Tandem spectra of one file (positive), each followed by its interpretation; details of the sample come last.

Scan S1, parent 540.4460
ions = [(81.0701,3),(87.0440,3),(89.0597,100),(90.0630,4),(95.0855,4),(133.0859,75),(134.0892,5),(177.1121,20),(178.1155,2),(221.1384,3),(228.2319,2),(239.1489,4,"C10H23O6+"),(256.2633,6,"C16H34NO+"),(266.2840,5,"C18H36N+"),(283.1747,4),(284.2942,8,"C18H38NO+"),(312.3249,3),(327.2010,44,"C14H31O8+"),(328.2044,8),(447.3468,2),(522.5245,18),(523.5278,9)]
What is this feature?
[M+NH4]+ of C28H58O8; a weak lead is CCCCCCCCCCCCCCOCCOCCOCCOCCOCCOCCOCCO or something close to it. Retention time: 433 s.
Ranked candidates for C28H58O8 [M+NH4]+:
CCCCCCCCCCCCCCOCCOCCOCCOCCOCCOCCOCCO, p=58%
none of these, p=42%

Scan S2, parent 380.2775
ions = [(81.0187,90,"CH5O4+"),(81.0701,6,"C6H9+"),(83.0856,5,"C6H11+"),(94.0264,65,"C3H5NNaO+"),(95.0856,7,"C7H11+"),(97.1012,5,"C7H13+"),(108.0420,15,"C4H7NNaO+"),(113.0084,5),(122.0575,7,"C5H9NNaO+"),(136.0734,19,"C6H11NNaO+"),(150.0890,25,"C7H13NNaO+"),(164.1047,21,"C8H15NNaO+"),(178.1203,19,"C9H17NNaO+"),(193.1437,17,"C9H21O4+"),(208.1309,27,"C10H19NNaO2+"),(220.1312,7,"C11H19NNaO2+"),(222.1466,100,"C11H21NNaO2+"),(223.1500,16),(238.1413,24,"C11H21NNaO3+"),(250.1776,11,"C13H25NNaO2+"),(271.2418,5),(289.2523,8,"C20H33O+ loss of H6NNaO3")]
Best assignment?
C20H39NNaO4+; most likely C20H39NO4 as [M+Na]+. No structure assigned. Retention time: 426 s.

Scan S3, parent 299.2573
ions = [(81.0701,44,"C6H9+"),(83.0856,43,"C6H11+"),(85.0657,12,"C5H9O+"),(85.1013,17,"C6H13+"),(93.0709,17,"C7H9+"),(95.0855,53,"C7H11+"),(97.1012,32,"C7H13+"),(107.0855,22,"C8H11+"),(109.1012,42,"C8H13+"),(121.1012,57),(123.1183,32),(135.1169,40),(149.1327,18,"C11H17+"),(205.1952,54,"C15H25+ loss of C3H10O3"),(223.2056,35,"C15H27O+ loss of C3H8O2"),(256.2634,15),(257.2670,100),(258.2699,17),(272.2956,14),(281.2517,15),(282.2787,21),(299.2573,20,"C18H35O3+ precursor")]
What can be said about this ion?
Tentative composition C18H35O3+. This scan alone may not settle the call. Retention time: 432 s.
Ranked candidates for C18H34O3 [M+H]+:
2-hydroxybutyl (Z)-tetradec-9-enoate, CCCCC=CCCCCCCCC(=O)OCC(O)CC, p=21%
1-hydroxybutan-2-yl (Z)-tetradec-9-enoate, CCCCC=CCCCCCCCC(=O)OC(CC)CO, p=5%
none of these, p=74%

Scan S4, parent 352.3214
ions = [(81.0700,93,"C6H9+"),(82.0733,7),(83.0856,22,"C6H11+"),(93.0698,10,"C7H9+"),(95.0855,100,"C7H11+"),(96.0888,8),(97.1011,17,"C7H13+"),(107.0855,10,"C8H11+"),(109.1012,61,"C8H13+"),(121.1011,16),(123.1167,37),(133.1011,8,"C10H13+"),(135.1167,12),(137.1324,19,"C10H17+"),(141.1273,15,"C9H17O+"),(149.1325,8,"C11H17+"),(151.1481,7,"C11H19+"),(161.1325,12,"C12H17+"),(317.2835,14,"C22H37O+ loss of H2O + NH3"),(335.2940,89,"C22H39O2+ loss of NH3"),(336.2974,27),(352.3210,20,"C22H42NO2+ precursor")]
Identity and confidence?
Tentatively the lipid FA 22:3 (C22H38O2, [M+NH4]+). Retention time: 422 s.

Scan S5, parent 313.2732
ions = [(81.0700,18,"C6H9+"),(83.0857,17,"C6H11+"),(85.1013,29,"C6H13+"),(86.1046,2),(89.0598,4),(95.0856,31,"C7H11+"),(96.0889,3),(97.1012,9,"C7H13+"),(103.0753,4,"C5H11O2+"),(109.1012,15,"C8H13+"),(111.1181,2),(123.1169,6),(135.0440,5),(136.0473,4),(137.1328,3,"C10H17+"),(161.0962,6),(162.0995,8),(239.2369,3,"C16H31O+ loss of C3H6O2"),(257.2472,8,"C16H33O2+ loss of C3H4O"),(258.2507,2),(297.2783,3),(313.2730,100,"C19H37O3+ precursor")]
Identity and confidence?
Likely the lipid MG 16:0 (C19H38O4, [M+H-H2O]+). Retention time: 430 s.

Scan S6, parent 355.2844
ions = [(81.0700,95,"C6H9+"),(83.0856,40,"C6H11+"),(93.0699,26,"C7H9+"),(95.0855,100,"C7H11+"),(97.1012,33,"C7H13+"),(107.0855,25,"C8H11+"),(109.1012,72,"C8H13+"),(119.0856,33,"C9H11+"),(121.1012,50),(123.1167,39),(133.1011,44,"C10H13+"),(135.1167,27),(147.1168,32,"C11H15+"),(149.1327,21,"C11H17+"),(161.1325,39,"C12H17+"),(163.1482,25,"C12H19+"),(175.1481,22,"C13H19+"),(245.2263,96,"C18H29+"),(246.2297,23),(263.2366,75,"C18H31O+ loss of C3H8O3"),(338.3413,33),(355.2825,68,"C21H39O4+ precursor")]
Identity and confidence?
C21H39O4+; most likely C21H38O4 as [M+H]+. No structure assigned. Retention time: 427 s.

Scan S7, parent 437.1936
ions = [(81.0700,4,"C6H9+"),(83.0857,2),(85.0285,53,"C4H5O2+"),(89.0597,2),(95.0855,6,"C7H11+"),(97.1012,2),(109.1012,5,"C8H13+"),(123.1168,2),(133.0858,1),(137.1324,1),(144.1017,2),(153.0524,1),(161.1327,1),(221.2271,1),(239.1486,2),(259.2425,1),(277.2520,3),(285.2429,1),(303.1197,2),(379.2842,15),(380.2887,1),(437.1934,100,"C24H30NaO6+ precursor")]
What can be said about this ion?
Tentative composition C24H30NaO6+. Another ion of the same compound would help confirm this. Retention time: 427 s.

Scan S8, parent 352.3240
ions = [(79.0545,17,"C6H7+"),(81.0700,100,"C6H9+"),(83.0857,36,"C6H11+"),(85.1014,29,"C6H13+"),(93.0700,25,"C7H9+"),(95.0856,89,"C7H11+"),(97.1013,32,"C7H13+"),(107.0855,27,"C8H11+"),(109.1012,53,"C8H13+"),(113.0961,19,"C7H13O+"),(121.1012,36),(123.1168,31),(135.1167,29),(137.1326,15,"C10H17+"),(149.1325,18,"C11H17+"),(187.1478,15,"C14H19+"),(230.1403,20),(317.2890,19),(333.2775,15),(335.2939,73,"C22H39O2+ loss of NH3"),(336.2972,21),(352.3203,27,"C22H42NO2+ precursor")]
What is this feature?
Tentatively the lipid FA 22:3 (C22H38O2, [M+NH4]+). Retention time: 428 s.

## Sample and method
The study covers: Homo sapiens, Propionibacterium acnes
Instrument: Q Exactive
Study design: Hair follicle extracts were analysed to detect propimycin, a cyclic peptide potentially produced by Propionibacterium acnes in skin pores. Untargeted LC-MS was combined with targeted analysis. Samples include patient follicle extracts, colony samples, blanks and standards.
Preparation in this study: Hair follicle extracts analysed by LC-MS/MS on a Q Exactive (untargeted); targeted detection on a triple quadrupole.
Project: hair follicles propimycin detection
Accession: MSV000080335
